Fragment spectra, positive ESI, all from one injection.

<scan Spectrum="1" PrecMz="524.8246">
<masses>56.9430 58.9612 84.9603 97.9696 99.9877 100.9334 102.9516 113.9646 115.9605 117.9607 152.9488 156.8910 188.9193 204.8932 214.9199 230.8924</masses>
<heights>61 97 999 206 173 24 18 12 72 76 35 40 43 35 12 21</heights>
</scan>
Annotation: Reads as inorganic or metal-containing ion. Confidence 0.65.

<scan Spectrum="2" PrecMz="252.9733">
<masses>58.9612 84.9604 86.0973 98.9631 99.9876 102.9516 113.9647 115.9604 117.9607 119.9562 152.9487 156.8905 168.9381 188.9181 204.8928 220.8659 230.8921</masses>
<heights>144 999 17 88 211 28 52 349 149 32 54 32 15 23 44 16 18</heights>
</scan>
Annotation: Reads as inorganic or metal-containing ion. Confidence 0.65.

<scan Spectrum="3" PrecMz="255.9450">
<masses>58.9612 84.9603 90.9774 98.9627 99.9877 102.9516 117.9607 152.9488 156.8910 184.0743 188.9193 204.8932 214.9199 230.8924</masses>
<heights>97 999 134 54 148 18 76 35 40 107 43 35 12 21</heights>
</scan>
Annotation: Reads as inorganic or metal-containing ion. Confidence 0.65.

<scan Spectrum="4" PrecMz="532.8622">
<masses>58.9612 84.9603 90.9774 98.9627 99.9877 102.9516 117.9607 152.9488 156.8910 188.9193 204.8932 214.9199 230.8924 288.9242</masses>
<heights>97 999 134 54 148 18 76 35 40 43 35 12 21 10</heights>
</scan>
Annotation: Reads as inorganic or metal-containing ion. Confidence 0.65.

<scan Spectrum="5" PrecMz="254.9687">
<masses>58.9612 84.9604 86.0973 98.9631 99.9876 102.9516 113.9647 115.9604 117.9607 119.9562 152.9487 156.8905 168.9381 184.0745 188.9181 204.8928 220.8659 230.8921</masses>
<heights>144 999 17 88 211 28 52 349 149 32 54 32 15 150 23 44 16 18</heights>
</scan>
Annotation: Reads as inorganic or metal-containing ion. Confidence 0.65.

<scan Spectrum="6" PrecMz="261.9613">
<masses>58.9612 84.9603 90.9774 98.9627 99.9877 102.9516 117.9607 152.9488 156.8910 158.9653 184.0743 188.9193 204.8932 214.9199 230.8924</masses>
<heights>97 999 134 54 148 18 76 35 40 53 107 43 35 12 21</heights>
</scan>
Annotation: Reads as inorganic or metal-containing ion. Confidence 0.65.

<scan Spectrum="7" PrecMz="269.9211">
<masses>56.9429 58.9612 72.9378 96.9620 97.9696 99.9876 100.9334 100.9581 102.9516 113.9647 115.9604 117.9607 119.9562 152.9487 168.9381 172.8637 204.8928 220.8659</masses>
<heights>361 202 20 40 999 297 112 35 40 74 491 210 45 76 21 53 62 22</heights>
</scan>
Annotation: Reads as inorganic or metal-containing ion. Confidence 0.65.

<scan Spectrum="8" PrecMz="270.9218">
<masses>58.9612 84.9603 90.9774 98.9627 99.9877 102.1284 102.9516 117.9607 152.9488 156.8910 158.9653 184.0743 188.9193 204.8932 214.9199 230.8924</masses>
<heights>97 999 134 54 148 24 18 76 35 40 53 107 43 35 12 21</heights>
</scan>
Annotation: Reads as inorganic or metal-containing ion. Confidence 0.65.

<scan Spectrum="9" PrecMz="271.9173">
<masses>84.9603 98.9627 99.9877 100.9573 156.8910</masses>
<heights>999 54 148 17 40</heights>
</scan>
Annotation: Reads as inorganic or metal-containing ion. Confidence 0.65.

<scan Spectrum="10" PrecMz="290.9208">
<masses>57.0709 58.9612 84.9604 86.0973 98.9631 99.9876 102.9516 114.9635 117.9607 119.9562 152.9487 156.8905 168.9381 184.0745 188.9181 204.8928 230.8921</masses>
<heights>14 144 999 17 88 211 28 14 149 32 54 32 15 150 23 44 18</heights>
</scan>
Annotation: Reads as inorganic or metal-containing ion. Confidence 0.65.

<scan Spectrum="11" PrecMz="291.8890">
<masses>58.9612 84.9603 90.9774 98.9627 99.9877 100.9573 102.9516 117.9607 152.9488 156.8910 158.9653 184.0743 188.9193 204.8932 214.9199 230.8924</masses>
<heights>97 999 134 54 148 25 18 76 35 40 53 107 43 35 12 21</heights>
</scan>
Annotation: Reads as inorganic or metal-containing ion. Confidence 0.65.

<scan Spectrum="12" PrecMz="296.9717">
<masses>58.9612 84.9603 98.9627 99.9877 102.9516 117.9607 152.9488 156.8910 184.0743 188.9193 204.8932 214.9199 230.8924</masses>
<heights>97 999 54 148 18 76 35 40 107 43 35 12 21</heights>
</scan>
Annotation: Reads as inorganic or metal-containing ion. Confidence 0.65.

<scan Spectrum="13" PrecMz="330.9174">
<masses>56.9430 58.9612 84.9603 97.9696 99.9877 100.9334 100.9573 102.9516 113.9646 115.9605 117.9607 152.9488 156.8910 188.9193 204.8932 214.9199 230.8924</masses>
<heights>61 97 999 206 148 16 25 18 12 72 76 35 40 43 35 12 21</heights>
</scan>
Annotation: Reads as inorganic or metal-containing ion. Confidence 0.65.

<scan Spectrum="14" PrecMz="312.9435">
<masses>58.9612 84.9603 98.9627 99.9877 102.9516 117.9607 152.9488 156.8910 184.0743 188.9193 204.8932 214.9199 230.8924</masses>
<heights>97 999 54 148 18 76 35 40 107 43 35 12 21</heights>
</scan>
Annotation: Reads as inorganic or metal-containing ion. Confidence 0.65.

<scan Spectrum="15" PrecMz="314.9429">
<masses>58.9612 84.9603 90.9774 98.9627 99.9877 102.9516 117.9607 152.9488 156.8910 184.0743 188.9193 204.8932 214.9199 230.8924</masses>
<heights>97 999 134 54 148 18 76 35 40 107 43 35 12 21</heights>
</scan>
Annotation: Reads as inorganic or metal-containing ion. Confidence 0.65.

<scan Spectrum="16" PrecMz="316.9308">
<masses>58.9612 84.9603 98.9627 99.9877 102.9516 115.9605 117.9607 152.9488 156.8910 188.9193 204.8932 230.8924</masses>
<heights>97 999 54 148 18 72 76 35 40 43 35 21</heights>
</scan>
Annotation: Reads as inorganic or metal-containing ion. Confidence 0.65.

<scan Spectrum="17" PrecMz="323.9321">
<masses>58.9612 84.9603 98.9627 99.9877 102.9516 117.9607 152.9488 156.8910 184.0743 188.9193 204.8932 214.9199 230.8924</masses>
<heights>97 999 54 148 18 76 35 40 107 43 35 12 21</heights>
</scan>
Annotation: Reads as inorganic or metal-containing ion. Confidence 0.65.

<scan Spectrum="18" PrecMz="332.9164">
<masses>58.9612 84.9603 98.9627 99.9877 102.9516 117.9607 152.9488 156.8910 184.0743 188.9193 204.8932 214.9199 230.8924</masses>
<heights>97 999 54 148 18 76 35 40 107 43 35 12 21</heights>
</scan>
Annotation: Reads as inorganic or metal-containing ion. Confidence 0.65.

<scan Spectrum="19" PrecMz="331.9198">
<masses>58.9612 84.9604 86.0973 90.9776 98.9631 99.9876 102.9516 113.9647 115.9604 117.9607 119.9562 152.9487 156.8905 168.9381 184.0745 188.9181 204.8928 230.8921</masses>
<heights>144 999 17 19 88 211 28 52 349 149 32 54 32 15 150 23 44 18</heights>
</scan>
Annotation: Reads as inorganic or metal-containing ion. Confidence 0.65.

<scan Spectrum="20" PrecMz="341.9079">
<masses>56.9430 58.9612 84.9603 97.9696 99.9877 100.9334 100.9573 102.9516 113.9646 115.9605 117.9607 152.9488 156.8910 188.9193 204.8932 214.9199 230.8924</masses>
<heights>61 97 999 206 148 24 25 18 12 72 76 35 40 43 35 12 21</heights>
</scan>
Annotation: Reads as inorganic or metal-containing ion. Confidence 0.65.

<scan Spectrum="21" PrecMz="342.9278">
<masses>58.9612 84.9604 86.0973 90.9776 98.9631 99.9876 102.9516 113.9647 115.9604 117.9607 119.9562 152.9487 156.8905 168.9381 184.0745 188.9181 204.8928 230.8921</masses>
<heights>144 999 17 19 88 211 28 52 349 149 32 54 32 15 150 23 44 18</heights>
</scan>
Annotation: Reads as inorganic or metal-containing ion. Confidence 0.65.

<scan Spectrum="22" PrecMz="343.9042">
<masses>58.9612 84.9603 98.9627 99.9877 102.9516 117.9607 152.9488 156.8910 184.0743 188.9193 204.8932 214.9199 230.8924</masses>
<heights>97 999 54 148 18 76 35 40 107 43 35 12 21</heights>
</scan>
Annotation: Reads as inorganic or metal-containing ion. Confidence 0.65.

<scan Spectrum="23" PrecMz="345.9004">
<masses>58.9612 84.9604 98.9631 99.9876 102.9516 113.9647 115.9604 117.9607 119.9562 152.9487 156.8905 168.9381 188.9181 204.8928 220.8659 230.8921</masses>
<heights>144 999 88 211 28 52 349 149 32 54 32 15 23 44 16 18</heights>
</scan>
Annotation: Reads as inorganic or metal-containing ion. Confidence 0.65.

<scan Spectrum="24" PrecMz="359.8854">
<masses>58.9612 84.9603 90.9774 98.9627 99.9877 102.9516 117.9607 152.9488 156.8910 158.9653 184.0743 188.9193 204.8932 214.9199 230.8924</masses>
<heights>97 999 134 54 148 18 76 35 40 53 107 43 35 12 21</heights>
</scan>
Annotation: Reads as inorganic or metal-containing ion. Confidence 0.65.

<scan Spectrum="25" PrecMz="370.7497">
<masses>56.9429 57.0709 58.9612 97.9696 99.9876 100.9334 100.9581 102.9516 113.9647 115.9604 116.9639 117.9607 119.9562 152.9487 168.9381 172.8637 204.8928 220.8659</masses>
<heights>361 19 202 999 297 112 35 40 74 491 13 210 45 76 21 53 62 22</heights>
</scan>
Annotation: Reads as inorganic or metal-containing ion. Confidence 0.65.
